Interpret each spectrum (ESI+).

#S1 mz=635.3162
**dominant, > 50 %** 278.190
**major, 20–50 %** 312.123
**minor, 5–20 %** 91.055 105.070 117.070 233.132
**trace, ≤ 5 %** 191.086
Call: Small ions: 117.070 C9H9+, 105.070 C8H9+, 91.055 C7H7+. RT = 381 s

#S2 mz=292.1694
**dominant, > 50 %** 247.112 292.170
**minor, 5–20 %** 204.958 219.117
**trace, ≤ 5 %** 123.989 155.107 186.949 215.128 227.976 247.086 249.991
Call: Tentative composition C20H22NO+. RT = 391 s.
Peak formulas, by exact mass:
292.170 C20H22NO+ precursor
247.112 C18H15O+
219.117 C17H15+

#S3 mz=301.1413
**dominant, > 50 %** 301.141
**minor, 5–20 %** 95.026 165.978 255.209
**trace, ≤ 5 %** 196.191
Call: Tentative composition C16H22NaO4+. RT = 579 s

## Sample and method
Instrument: Q Exactive
Preparation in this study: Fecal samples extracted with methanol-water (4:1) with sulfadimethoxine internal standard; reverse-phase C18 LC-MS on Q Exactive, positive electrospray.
Run type: pooled QC
Method: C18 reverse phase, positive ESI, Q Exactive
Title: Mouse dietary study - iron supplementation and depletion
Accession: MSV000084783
